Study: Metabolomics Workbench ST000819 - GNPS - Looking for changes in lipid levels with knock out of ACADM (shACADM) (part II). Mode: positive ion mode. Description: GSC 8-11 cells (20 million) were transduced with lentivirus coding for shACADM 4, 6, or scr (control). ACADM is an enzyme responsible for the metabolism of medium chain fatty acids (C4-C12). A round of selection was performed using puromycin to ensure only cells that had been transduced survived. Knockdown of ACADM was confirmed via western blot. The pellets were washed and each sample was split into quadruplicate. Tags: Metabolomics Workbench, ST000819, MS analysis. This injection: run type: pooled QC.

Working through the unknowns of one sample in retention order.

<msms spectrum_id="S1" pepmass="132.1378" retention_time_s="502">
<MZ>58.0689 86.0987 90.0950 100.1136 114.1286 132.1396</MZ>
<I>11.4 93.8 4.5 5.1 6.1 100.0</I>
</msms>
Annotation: Ion formula C7H18NO+; adduct and structure open. A better scan would help confirm this. Much of the strong signal is not assigned to this ion.

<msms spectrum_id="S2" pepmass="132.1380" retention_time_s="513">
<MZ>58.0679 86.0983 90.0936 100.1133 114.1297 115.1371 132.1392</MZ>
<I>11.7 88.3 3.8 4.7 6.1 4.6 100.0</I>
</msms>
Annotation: Ion formula C7H18NO+; adduct and structure open. A better scan would help confirm this. Much of the strong signal is not assigned to this ion.

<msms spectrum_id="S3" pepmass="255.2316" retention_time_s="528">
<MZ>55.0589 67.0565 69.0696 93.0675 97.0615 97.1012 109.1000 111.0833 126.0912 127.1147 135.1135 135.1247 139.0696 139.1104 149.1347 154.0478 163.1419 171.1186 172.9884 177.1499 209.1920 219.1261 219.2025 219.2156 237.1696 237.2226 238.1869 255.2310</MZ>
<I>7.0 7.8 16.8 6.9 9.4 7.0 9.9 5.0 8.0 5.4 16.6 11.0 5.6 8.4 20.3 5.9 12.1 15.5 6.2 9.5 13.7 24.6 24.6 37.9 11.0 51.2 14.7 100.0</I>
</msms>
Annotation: Ion formula C16H31O2+; adduct and structure open.

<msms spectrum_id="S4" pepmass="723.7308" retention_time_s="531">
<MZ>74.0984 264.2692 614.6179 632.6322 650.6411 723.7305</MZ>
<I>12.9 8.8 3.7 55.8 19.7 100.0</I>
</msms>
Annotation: Tentative formulas, best first: C46H95N2O3+ 0.16.

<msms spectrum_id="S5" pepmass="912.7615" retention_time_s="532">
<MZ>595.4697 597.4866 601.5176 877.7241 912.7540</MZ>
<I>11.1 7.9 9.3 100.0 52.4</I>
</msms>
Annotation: Precursor loses H2O + NH3 to 877.7241. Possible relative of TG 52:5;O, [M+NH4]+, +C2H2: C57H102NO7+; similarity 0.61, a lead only.

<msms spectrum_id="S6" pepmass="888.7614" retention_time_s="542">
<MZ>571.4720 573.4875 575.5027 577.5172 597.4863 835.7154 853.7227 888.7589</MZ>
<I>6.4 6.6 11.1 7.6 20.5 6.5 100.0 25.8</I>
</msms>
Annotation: Ion formula C55H102NO7+; adduct and structure open.

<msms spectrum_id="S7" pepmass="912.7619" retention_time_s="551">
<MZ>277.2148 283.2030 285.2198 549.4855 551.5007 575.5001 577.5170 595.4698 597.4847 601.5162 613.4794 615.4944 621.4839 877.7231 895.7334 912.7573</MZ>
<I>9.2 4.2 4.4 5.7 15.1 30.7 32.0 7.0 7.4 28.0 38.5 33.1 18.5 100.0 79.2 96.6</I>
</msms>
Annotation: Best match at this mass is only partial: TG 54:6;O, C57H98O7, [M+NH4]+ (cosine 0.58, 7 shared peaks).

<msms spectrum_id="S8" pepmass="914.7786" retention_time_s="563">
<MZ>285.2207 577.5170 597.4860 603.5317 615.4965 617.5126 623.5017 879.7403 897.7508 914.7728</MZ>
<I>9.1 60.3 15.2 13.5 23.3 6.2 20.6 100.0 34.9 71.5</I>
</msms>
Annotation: Precursor loses H2O + NH3 to 879.7403.

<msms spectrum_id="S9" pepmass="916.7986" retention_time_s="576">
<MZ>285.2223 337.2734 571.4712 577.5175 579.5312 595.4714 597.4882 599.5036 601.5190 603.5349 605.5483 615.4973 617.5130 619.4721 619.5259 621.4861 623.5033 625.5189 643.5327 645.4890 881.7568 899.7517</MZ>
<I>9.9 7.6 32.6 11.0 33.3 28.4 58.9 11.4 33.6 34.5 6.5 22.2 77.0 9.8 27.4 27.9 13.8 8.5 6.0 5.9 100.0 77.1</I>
<ann>"C20H29O+" "C21H37O3+" "C37H63O4+" "C37H69O4+" "" "" "" "C39H67O4+" "C39H69O4+" "C39H71O4+" "C39H73O4+" "C39H67O5+" "C39H69O5+" "" "" "" "" "" "C41H71O5+" "" "C57H101O6+" ""</ann>
</msms>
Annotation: Tentative composition C57H106NO7+.

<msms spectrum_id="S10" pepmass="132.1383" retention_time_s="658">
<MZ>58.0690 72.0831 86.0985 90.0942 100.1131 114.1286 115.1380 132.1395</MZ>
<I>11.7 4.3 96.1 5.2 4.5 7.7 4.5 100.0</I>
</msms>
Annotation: Ion formula C7H18NO+; adduct and structure open. A better scan would help confirm this. Much of the strong signal is not assigned to this ion.

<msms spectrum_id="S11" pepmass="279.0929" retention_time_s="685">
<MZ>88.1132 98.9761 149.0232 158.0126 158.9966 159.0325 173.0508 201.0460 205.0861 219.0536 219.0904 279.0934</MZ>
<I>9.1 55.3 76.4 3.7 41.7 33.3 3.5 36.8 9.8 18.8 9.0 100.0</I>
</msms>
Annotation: Ion formula C18H16OP+; adduct and structure open. Much of the strong signal is not assigned to this ion.

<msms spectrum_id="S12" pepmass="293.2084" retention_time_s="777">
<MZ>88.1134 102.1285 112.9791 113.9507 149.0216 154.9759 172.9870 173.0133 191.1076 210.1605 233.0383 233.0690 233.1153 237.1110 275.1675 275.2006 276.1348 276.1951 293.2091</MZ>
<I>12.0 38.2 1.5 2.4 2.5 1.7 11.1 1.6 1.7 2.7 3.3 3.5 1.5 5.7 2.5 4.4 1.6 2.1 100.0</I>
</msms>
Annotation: Tentative composition C16H30NaO3+. This ion alone may not settle the call.

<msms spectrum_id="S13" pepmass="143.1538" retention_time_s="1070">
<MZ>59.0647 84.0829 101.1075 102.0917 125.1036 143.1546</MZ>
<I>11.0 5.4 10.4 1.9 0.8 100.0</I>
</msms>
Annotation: Ion C8H19N2+, likely [M+H]+ of C8H18N2; structure open.

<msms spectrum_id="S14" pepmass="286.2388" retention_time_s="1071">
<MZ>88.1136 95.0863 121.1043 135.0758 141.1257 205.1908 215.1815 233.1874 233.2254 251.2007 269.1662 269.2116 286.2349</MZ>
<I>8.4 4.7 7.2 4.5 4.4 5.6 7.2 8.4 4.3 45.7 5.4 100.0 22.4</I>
<ann>"" "C7H11+" "" "" "" "" "" "" "" "C16H27O2+" "" "C16H29O3+" "precursor"</ann>
</msms>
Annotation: Ion C16H32NO3+, likely [M+NH4]+ of C16H28O3; structure open. A better scan would help confirm this.

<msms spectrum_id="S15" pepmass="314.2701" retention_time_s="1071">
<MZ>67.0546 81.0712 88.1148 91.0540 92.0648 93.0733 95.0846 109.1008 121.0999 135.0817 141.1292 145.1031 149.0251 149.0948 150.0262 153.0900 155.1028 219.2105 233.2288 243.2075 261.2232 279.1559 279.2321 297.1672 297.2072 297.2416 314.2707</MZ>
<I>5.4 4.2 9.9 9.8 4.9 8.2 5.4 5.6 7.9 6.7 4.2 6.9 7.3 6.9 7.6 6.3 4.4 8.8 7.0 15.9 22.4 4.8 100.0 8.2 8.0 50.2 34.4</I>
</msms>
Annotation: Tentative formulas, best first: C18H36NO3+ 0.56. The first would be C18H35NO3 as [M+H]+. Assuming C18H36NO3+: fragment formulas: 297.2416 C18H33O3+, 279.2321 C18H31O2+, 219.2105 C16H27+, 109.1008 C8H13+, 95.0846 C7H11+, 91.0540 C7H7+, 67.0546 C5H7+.
